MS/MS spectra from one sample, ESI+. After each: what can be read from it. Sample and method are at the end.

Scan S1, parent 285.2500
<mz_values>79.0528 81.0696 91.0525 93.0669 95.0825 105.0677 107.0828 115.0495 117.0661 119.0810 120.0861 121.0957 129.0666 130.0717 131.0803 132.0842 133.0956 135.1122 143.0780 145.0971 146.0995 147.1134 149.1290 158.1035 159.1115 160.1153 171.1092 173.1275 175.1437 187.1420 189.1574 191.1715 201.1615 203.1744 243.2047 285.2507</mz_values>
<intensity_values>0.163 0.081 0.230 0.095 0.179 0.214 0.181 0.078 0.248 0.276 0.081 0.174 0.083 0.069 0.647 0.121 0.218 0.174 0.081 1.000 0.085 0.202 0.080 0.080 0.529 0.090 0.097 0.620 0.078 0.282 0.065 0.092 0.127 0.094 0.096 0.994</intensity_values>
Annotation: By mass alone: 121.0957 C4H13N2O2+, 81.0696 C6H9+. Eluted at 520 s.

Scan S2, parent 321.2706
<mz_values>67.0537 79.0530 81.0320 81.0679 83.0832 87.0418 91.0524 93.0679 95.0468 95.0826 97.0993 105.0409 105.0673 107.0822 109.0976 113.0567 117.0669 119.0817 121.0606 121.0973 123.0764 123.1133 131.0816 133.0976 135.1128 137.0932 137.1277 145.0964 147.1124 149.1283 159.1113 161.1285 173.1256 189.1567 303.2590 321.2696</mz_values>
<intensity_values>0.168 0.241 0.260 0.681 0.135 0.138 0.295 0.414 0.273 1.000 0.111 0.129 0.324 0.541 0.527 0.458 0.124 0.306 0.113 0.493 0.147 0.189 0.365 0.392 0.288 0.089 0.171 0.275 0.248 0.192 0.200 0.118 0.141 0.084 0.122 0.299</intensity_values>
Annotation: Precursor loses H2O to 303.2590. By mass alone: 79.0530 C6H7+, 67.0537 C5H7+. Eluted at 521 s.

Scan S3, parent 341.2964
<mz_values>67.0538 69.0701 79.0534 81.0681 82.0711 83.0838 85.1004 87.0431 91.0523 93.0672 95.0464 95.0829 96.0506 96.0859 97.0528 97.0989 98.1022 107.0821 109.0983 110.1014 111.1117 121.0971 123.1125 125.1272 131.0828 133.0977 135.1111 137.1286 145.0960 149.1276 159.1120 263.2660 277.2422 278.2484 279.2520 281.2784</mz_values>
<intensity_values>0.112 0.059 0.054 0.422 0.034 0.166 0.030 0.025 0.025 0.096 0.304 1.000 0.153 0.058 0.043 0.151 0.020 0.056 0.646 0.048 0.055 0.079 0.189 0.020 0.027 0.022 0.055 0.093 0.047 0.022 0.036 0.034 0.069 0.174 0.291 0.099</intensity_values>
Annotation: By mass alone: 135.1111 C5H15N2O2+, 79.0534 C6H7+, 69.0701 C5H9+, 67.0538 C5H7+. Eluted at 522 s.

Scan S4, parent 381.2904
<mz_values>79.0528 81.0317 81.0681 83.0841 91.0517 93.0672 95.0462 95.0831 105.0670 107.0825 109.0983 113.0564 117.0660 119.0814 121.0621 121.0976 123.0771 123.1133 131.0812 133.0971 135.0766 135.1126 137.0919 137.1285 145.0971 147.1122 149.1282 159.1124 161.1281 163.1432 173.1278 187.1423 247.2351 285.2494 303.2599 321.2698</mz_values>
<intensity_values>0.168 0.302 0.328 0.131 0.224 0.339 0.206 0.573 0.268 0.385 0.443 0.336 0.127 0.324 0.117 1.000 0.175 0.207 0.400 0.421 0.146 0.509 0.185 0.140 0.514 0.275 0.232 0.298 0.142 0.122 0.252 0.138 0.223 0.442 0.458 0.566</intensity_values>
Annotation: By mass alone: 83.0841 C6H11+. Eluted at 522 s.

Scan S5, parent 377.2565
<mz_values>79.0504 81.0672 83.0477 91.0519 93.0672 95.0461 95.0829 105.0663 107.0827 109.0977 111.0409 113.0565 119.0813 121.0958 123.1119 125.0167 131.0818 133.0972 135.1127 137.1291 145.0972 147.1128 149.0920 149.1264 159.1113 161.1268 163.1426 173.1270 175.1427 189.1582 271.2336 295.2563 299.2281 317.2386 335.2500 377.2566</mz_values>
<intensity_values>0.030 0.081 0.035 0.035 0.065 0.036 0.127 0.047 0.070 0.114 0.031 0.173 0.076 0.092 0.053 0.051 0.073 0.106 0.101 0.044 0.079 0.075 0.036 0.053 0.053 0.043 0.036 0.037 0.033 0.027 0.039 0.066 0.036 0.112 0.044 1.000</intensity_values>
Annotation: By mass alone: 163.1426 C7H19N2O2+, 121.0958 C4H13N2O2+. Eluted at 526 s.

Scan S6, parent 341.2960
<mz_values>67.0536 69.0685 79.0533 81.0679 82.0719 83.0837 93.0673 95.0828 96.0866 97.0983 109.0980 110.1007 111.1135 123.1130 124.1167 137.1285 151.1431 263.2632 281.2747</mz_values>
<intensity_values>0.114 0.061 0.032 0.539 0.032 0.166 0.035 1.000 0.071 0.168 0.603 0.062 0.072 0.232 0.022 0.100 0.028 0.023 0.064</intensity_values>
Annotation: By mass alone: 69.0685 C5H9+, 67.0536 C5H7+. Eluted at 532 s.

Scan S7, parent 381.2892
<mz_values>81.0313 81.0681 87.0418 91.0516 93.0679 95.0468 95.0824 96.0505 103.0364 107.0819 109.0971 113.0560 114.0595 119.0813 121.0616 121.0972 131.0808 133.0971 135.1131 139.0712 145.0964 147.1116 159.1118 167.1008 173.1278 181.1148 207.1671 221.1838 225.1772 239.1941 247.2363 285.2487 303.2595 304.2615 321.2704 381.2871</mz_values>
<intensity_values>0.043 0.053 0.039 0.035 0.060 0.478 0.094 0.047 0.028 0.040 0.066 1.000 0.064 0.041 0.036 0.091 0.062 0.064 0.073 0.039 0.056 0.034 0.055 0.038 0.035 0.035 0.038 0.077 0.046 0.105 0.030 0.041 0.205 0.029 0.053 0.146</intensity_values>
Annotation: By mass alone: 145.0964 C6H13N2O2+, 131.0808 C5H11N2O2+. Eluted at 534 s.

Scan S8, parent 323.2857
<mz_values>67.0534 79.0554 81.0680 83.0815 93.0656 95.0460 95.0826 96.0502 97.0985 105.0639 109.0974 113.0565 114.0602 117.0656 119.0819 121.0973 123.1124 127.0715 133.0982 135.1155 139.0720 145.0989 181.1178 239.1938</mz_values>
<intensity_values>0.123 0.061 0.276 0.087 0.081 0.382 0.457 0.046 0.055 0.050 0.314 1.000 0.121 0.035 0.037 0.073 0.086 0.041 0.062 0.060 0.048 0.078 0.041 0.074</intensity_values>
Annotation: By mass alone: 67.0534 C5H7+. Eluted at 535 s.

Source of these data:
Source given for the study: food metagenome
MS platform: maXis
Study design: A reference collection of about 3500 food and beverage samples from the Global FoodOmics Project, analysed by untargeted LC-MS/MS to support a food-specific spectral search tool. The runs are not arranged as a controlled experiment with comparison groups.
This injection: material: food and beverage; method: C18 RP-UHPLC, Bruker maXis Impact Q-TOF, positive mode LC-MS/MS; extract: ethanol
Dataset: Global Foodomics dataset 3500
